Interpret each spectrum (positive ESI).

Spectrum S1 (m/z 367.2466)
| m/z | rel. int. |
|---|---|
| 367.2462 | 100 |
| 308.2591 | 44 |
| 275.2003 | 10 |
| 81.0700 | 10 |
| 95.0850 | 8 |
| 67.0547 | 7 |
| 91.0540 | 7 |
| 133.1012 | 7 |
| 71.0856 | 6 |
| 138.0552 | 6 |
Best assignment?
Ion formula probably C21H35O5+. A better scan would help confirm this. Estimated probability 0.79. Eluted at 4.9 min.
Peak formulas, by exact mass: 367.2462 C21H35O5+ (precursor); 275.2003 C18H27O2+ (C3H8O3 lost); 133.1012 C10H13+; 95.0850 C7H11+; 91.0540 C7H7+; 81.0700 C6H9+; 71.0856 C5H11+; 67.0547 C5H7+

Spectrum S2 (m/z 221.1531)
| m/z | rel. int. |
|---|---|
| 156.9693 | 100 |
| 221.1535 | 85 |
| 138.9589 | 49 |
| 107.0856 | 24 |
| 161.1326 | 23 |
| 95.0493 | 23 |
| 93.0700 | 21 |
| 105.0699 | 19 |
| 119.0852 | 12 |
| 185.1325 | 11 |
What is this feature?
Likely formula C14H20O2 ([M+H]+, ion C14H21O2+). Eluted at 5.0 min.

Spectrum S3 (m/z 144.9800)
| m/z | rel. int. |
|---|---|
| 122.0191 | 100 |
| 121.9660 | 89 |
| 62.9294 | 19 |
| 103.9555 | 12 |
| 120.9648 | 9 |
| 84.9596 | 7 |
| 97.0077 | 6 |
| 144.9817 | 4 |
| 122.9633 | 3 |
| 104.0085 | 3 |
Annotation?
Likely inorganic or metal-containing ion. Estimated probability 0.80. Eluted at 5.0 min.

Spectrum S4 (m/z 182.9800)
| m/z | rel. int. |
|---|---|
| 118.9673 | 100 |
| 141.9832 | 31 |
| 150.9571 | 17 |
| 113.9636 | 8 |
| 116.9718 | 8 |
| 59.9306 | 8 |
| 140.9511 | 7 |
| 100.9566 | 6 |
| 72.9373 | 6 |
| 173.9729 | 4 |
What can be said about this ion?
Likely inorganic or metal-containing ion. Estimated probability 0.80. Eluted at 5.0 min.

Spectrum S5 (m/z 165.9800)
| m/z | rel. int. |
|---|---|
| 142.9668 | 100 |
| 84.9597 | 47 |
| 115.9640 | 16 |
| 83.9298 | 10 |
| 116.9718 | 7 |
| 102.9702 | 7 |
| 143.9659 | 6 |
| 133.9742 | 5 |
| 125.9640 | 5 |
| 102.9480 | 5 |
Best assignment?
Likely inorganic or metal-containing ion. Estimated probability 0.80. Eluted at 5.1 min.

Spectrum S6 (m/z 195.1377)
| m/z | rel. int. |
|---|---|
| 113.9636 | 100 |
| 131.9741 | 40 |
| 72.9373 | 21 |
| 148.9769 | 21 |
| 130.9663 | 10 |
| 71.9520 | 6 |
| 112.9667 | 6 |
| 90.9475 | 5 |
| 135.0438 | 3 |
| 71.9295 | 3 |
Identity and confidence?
Likely formula C12H18O2 ([M+H]+, ion C12H19O2+). Much of the strong signal is not assigned to this ion. Eluted at 5.1 min.

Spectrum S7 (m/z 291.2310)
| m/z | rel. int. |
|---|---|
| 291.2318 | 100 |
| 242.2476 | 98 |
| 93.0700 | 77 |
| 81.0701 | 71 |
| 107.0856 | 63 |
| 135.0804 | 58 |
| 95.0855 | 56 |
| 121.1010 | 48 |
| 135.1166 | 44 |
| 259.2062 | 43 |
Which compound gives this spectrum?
The ion is C19H31O2+. Estimated probability 1.00. Eluted at 5.1 min.
Peak formulas, by exact mass: 291.2318 C19H31O2+ (precursor); 259.2062 C18H27O+ (CH4O lost); 135.1166 C10H15+; 135.0804 C9H11O+; 121.1010 C9H13+; 107.0856 C8H11+; 95.0855 C7H11+; 93.0700 C7H9+; 81.0701 C6H9+

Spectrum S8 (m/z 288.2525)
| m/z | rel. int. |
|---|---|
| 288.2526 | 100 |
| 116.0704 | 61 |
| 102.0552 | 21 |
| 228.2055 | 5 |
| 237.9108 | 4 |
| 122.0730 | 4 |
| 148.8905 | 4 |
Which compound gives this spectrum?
Likely 2-(dodecylamino)-3-hydroxybutanoic acid, CCCCCCCCCCCCNC(C(=O)O)C(C)O or a close isomer (C16H33NO3, [M+H]+). Estimated probability 0.77. Eluted at 5.1 min.
Possible structures for C16H33NO3 [M+H]+ (probability): 2-(dodecylamino)-3-hydroxybutanoic acid, CCCCCCCCCCCCNC(C(=O)O)C(C)O 34%; 3-[2-hydroxydodecyl(methyl)amino]propanoic acid, CCCCCCCCCCC(O)CN(C)CCC(=O)O 6%; none of these 60%
Peak formulas, by exact mass: 288.2526 C16H34NO3+ (precursor); 116.0704 C5H10NO2+; 102.0552 C4H8NO2+

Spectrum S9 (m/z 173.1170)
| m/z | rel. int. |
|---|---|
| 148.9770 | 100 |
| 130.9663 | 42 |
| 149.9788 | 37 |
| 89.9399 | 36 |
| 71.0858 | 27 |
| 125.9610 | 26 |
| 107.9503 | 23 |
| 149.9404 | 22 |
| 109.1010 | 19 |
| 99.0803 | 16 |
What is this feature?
The ion is C9H17O3+. A better scan would help confirm this. Much of the strong signal is not assigned to this ion. Eluted at 5.1 min.

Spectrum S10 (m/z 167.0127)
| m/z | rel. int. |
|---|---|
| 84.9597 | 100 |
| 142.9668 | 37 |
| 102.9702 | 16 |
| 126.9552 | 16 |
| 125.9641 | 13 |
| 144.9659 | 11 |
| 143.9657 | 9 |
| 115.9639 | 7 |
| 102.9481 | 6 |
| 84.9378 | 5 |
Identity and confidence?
Likely inorganic or metal-containing ion. Estimated probability 0.80. Eluted at 5.2 min.

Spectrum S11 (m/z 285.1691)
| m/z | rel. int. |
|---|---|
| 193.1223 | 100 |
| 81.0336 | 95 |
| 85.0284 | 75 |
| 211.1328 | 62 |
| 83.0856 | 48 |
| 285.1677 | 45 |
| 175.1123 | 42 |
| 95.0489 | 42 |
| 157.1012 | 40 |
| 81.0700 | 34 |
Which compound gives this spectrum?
Likely formula C15H24O5 ([M+H]+, ion C15H25O5+). Likely class: Fatty Acyls. Estimated probability 0.72. Eluted at 5.2 min.
Possible structures for C15H24O5 [M+H]+ (probability): O=C(CCCCCCCc1ccco1)OCC(O)CO (in silico) 11%; CCC=CCC1C(=O)CCC1CC(=O)OCC(O)CO 10%; none of these 79%
Peak formulas, by exact mass: 285.1677 C15H25O5+ (precursor); 211.1328 C12H19O3+ (C3H6O2 lost); 193.1223 C12H17O2+ (C3H8O3 lost); 175.1123 C12H15O+; 157.1012 C12H13+; 95.0489 C6H7O+; 85.0284 C4H5O2+; 83.0856 C6H11+; 81.0700 C6H9+; 81.0336 C5H5O+

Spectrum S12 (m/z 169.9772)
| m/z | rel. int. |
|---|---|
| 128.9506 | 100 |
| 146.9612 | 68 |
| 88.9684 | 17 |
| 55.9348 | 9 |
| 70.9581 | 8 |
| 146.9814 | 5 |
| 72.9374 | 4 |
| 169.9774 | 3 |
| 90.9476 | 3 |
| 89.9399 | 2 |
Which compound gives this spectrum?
Likely inorganic or metal-containing ion. Estimated probability 0.80. Eluted at 5.2 min.

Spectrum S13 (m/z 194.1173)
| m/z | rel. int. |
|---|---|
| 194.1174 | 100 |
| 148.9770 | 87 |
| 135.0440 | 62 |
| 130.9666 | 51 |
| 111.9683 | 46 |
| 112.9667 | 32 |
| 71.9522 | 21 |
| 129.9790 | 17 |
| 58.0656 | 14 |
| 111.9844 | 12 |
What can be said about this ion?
The ion is C11H16NO2+. Much of the strong signal is not assigned to this ion. Eluted at 5.3 min.

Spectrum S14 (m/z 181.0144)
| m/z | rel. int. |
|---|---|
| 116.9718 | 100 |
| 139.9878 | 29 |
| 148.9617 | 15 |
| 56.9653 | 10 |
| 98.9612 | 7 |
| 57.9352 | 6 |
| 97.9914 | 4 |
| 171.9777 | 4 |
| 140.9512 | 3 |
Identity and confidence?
Likely inorganic or metal-containing ion. Estimated probability 0.80. Eluted at 5.3 min.

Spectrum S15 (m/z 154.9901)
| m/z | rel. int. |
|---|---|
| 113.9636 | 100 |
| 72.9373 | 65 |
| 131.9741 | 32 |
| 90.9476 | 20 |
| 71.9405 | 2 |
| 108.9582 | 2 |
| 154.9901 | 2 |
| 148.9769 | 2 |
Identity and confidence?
Likely inorganic or metal-containing ion. Estimated probability 0.80. Eluted at 5.3 min.

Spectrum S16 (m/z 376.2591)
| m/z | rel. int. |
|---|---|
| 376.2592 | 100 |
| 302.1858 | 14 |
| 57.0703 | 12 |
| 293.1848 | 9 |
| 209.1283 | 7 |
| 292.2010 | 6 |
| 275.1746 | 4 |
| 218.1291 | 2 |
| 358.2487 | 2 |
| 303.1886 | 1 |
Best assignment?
[M+H]+ of C21H33N3O3, probably CC(C)(C)C(=O)Nc1cc(NC(=O)C(C)(C)C)cc(NC(=O)C(C)(C)C)c1. Likely class: Benzene and substituted derivatives. Estimated probability 0.76. Eluted at 5.3 min.
Possible structures for C21H33N3O3 [M+H]+ (probability): CC(C)(C)C(=O)Nc1cc(NC(=O)C(C)(C)C)cc(NC(=O)C(C)(C)C)c1 76%; none of these 24%
Peak formulas, by exact mass: 376.2592 C21H34N3O3+ (precursor); 358.2487 C21H32N3O2+ (H2O lost); 302.1858 C17H24N3O2+ (C4H10O lost); 293.1848 C16H25N2O3+ (C5H9N lost); 292.2010 C16H26N3O2+ (C5H8O lost); 275.1746 C16H23N2O2+; 218.1291 C12H16N3O+; 209.1283 C11H17N2O2+; 57.0703 C4H9+

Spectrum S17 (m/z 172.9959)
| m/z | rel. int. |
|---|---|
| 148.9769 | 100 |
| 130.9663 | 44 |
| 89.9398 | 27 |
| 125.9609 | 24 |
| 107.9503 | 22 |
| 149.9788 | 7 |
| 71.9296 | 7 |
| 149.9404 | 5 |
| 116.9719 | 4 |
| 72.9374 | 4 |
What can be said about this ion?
Likely inorganic or metal-containing ion. Estimated probability 0.80. Eluted at 5.3 min.

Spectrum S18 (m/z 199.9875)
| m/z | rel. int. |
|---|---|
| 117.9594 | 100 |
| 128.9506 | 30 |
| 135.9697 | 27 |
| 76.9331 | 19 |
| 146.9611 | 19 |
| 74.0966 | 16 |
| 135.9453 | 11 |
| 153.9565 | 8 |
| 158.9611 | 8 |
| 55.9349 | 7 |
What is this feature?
Likely inorganic or metal-containing ion. Estimated probability 0.80. Eluted at 5.3 min.

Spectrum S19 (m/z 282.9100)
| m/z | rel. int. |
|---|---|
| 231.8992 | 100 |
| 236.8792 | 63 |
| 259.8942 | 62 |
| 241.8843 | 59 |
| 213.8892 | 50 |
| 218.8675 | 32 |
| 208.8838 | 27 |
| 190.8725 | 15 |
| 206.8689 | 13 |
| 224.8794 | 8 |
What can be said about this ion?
Likely inorganic or metal-containing ion. Estimated probability 0.80. Eluted at 5.4 min.

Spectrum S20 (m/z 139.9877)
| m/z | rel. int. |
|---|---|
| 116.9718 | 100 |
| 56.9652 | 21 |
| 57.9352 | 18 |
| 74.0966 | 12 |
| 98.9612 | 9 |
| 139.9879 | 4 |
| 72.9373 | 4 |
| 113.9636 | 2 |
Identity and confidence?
Likely inorganic or metal-containing ion. Estimated probability 0.80. Eluted at 5.4 min.

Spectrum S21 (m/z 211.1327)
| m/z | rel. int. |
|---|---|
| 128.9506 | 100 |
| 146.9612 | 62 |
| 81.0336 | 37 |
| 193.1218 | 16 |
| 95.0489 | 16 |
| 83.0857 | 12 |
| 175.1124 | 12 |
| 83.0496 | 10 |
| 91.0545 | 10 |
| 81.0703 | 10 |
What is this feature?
Likely formula C12H18O3 ([M+H]+, ion C12H19O3+). Much of the strong signal is not assigned to this ion. Eluted at 5.4 min.

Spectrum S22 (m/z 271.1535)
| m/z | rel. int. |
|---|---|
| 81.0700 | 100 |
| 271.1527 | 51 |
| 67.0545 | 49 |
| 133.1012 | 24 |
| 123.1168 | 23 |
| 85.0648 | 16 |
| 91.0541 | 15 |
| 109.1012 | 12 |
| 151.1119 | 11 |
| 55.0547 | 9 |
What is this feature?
Ion formula probably C14H23O5+. Estimated probability 0.74. Eluted at 5.4 min.
Peak formulas, by exact mass: 271.1527 C14H23O5+ (precursor); 151.1119 C10H15O+; 133.1012 C10H13+; 123.1168 C9H15+; 109.1012 C8H13+; 91.0541 C7H7+; 85.0648 C5H9O+; 81.0700 C6H9+; 67.0545 C5H7+; 55.0547 C4H7+

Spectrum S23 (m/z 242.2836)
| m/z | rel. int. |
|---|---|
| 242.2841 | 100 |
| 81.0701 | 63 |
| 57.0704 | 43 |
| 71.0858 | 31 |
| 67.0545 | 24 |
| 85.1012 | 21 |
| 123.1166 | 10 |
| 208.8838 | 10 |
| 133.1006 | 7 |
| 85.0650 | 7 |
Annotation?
The ion is C16H36N+. Eluted at 5.5 min.

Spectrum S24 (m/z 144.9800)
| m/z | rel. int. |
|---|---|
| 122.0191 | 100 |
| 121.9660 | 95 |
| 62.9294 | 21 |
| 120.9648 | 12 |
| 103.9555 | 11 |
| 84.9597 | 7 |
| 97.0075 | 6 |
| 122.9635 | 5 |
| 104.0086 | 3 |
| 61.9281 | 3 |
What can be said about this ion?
Likely inorganic or metal-containing ion. Estimated probability 0.80. Eluted at 5.5 min.

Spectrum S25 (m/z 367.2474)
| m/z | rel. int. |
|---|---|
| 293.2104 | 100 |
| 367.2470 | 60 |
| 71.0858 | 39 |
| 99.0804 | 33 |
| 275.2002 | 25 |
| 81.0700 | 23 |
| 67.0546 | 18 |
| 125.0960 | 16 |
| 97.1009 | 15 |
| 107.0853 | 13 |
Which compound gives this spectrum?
Ion formula probably C21H35O5+. Estimated probability 0.85. Eluted at 5.5 min.
Peak formulas, by exact mass: 367.2470 C21H35O5+ (precursor); 293.2104 C18H29O3+ (C3H6O2 lost); 275.2002 C18H27O2+ (C3H8O3 lost); 125.0960 C8H13O+; 107.0853 C8H11+; 99.0804 C6H11O+; 97.1009 C7H13+; 81.0700 C6H9+; 71.0858 C5H11+; 67.0546 C5H7+

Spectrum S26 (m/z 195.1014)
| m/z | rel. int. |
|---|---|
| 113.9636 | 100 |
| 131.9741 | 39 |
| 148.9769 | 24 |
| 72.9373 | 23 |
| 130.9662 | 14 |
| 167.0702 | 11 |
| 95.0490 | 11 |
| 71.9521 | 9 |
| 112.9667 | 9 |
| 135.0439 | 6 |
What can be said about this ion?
Likely formula C11H14O3 ([M+H]+, ion C11H15O3+). Much of the strong signal is not assigned to this ion. Eluted at 5.5 min.

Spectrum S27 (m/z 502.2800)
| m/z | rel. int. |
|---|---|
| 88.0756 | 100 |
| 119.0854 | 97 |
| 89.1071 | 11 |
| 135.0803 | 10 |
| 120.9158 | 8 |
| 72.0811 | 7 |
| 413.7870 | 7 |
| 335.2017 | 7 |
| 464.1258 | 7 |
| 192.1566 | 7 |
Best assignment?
Tentative formulas, best first: C28H40NO7+ 0.61. If C28H40NO7+: peaks explained: 335.2017 C23H27O2+, 135.0803 C9H11O+, 119.0854 C9H11+. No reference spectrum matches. Eluted at 5.5 min.

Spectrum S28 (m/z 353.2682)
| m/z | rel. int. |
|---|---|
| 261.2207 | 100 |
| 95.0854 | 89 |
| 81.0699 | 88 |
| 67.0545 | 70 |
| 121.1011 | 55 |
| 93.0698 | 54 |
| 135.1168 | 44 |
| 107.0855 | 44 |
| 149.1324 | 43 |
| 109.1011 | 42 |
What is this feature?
A weak lead: MG 18:3, C21H36O4, [M+H]+. Estimated probability 0.57. Eluted at 5.5 min.
Peak formulas, by exact mass: 261.2207 C18H29O+ (C3H8O3 lost); 149.1324 C11H17+; 135.1168 C10H15+; 121.1011 C9H13+; 109.1011 C8H13+; 107.0855 C8H11+; 95.0854 C7H11+; 93.0698 C7H9+; 81.0699 C6H9+; 67.0545 C5H7+

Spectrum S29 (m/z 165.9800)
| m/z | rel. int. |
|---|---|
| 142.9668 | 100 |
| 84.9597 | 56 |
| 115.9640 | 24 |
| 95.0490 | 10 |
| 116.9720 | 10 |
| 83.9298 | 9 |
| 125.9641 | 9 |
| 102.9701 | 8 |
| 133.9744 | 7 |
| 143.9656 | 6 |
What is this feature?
Likely inorganic or metal-containing ion. Estimated probability 0.80. Eluted at 5.6 min.

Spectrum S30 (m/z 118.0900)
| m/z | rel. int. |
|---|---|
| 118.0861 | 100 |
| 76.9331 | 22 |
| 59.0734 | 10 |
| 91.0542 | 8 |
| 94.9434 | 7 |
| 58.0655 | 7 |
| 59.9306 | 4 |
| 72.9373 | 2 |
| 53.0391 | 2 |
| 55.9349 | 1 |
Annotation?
Formula: undetermined. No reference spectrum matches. Eluted at 5.6 min.

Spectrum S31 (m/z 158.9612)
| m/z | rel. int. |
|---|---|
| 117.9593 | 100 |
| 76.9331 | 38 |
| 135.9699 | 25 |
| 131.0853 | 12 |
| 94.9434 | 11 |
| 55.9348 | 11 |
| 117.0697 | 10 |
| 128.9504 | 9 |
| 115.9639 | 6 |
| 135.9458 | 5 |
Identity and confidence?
Likely inorganic or metal-containing ion. Estimated probability 0.80. Eluted at 5.6 min.

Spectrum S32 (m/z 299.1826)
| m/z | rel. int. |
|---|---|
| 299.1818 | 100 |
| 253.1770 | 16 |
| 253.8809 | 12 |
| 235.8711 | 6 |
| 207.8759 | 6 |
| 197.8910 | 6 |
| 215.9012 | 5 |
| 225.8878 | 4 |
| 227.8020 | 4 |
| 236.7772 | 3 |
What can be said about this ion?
Likely inorganic or metal-containing ion. Estimated probability 0.80. Eluted at 5.6 min.

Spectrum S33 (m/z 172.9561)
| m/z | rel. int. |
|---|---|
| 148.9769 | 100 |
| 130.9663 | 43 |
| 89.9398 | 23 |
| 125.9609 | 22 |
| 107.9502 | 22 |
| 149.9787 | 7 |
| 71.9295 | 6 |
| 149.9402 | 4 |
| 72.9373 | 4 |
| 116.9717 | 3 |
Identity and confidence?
Likely inorganic or metal-containing ion. Estimated probability 0.80. Eluted at 5.6 min.

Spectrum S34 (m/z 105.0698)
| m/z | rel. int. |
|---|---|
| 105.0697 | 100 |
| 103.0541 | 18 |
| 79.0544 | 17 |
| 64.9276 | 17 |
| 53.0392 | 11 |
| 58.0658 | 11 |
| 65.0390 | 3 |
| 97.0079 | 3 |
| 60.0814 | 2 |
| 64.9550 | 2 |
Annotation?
The ion is C8H9+. Eluted at 5.7 min.

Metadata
Species: Mus musculus
Mass spectrometer: Q Exactive
Preparation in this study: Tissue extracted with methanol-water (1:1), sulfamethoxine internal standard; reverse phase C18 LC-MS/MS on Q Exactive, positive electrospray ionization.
Sex: female
Material: adrenal gland
Extract: methanol-water (1:1)
Method: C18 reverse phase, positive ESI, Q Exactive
Data set: ABX 3D Mouse Plates 17-21
